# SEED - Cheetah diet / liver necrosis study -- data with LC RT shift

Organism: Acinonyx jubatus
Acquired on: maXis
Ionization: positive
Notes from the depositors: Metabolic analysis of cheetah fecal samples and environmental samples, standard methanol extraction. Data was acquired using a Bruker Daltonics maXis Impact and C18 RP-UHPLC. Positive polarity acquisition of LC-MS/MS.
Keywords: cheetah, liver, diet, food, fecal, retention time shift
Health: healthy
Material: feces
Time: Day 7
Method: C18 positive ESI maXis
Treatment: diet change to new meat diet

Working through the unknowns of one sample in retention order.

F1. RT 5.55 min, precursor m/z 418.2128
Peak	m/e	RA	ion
1	81.0708	67
2	95.0850	135	C7H11+
3	109.1004	82	C8H13+
4	121.0994	100
5	130.0643	999	C9H8N+
6	131.0649	69
7	133.0994	105
8	147.1172	111
9	152.0685	86
10	159.1176	81
11	161.1321	137	C12H17+
12	213.1642	73
13	215.1796	73	C16H23+
14	229.1336	286	C14H17N2O+
15	289.1535	761	C16H21N2O3+
16	290.1571	116
17	301.1536	185	C17H21N2O3+
18	302.1589	91
19	357.2773	109
20	397.3125	107
21	415.2721	106
22	416.2812	119
Result: Ion C25H28N3O3+, likely [M+H]+ of C25H27N3O3; structure open.

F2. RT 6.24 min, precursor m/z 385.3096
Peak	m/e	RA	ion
1	133.1001	249	C10H13+
2	135.1180	188
3	143.0832	166
4	145.1009	440	C11H13+
5	157.0993	176
6	159.1172	368
7	161.1325	150	C12H17+
8	171.1168	337	C13H15+
9	173.1301	234
10	183.1170	151	C14H15+
11	185.1321	256	C14H17+
12	199.1467	295	C15H19+
13	201.1618	156	C15H21+
14	213.1625	317	C16H21+
15	227.1807	346
16	239.1781	400	C18H23+
17	253.1940	287	C19H25+
18	254.2006	283	C19H26+•
19	255.2122	208
20	365.3183	999
21	366.3228	314
22	367.3166	188
Result: Best ion formula, uncertain: C26H41O2+.

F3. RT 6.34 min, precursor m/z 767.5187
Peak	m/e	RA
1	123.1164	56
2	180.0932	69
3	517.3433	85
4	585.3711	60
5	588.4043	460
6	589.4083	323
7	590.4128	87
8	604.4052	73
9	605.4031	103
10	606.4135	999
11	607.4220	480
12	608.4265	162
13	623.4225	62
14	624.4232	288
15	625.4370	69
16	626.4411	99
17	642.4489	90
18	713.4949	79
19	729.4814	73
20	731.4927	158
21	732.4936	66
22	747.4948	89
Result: Losses from the precursor: 2 H2O to 731.4927. By mass alone: 123.1164 C9H15+. No formula scored well. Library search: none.

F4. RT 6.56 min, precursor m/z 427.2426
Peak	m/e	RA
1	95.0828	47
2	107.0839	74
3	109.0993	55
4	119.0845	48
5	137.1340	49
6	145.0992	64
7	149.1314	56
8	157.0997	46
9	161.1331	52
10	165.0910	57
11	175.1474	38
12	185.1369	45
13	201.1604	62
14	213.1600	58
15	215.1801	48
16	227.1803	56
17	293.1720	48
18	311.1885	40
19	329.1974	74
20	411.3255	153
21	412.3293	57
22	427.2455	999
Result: By mass alone: 165.0910 C10H13O2+, 157.0997 C12H13+, 149.1314 C11H17+, 119.0845 C9H11+. No formula scored well. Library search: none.

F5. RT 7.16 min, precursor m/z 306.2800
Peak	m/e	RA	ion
1	95.0824	105
2	107.0854	50	C8H11+
3	121.0111	63
4	264.2687	999	C18H34N+ (C2H2O lost)
5	265.2697	156
Result: Best ion formula, uncertain: C20H36NO+.

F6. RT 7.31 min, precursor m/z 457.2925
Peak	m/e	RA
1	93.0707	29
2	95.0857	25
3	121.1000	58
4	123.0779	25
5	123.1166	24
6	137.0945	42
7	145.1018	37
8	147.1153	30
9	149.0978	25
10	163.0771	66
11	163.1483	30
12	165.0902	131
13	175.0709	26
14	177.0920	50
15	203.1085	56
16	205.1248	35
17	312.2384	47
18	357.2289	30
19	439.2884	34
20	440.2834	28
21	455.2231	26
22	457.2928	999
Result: By mass alone: 163.1483 C12H19+, 147.1153 C11H15+, 123.1166 C9H15+, 121.1000 C9H13+, 95.0857 C7H11+. No formula scored well. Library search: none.

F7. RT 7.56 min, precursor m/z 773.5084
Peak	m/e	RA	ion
1	501.3590	24
2	649.4313	40	C43H57N2O3+
3	755.4963	35	C45H68N2NaO6+ (H2O lost)
4	756.4947	34
5	773.5081	999	precursor
Result: Best ion formula, uncertain: C45H70N2NaO7+.
Possible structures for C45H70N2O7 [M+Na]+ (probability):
  0.34 CCCCCC1CC2(C=O)C3CCC4(C)C5C6=CC(=O)OC6C(CNCCNC)=CC5CC4(O)C3(O)CC3CC(C(C)C4CCCC4)CCC(C1O)C32O
  0.66 other

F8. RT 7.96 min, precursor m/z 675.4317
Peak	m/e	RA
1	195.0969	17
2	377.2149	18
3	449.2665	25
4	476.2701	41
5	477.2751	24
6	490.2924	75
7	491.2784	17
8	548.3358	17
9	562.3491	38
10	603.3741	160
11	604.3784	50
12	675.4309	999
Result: Composition C34H60N4NaO8+; not identified further. This scan alone may not settle the call.
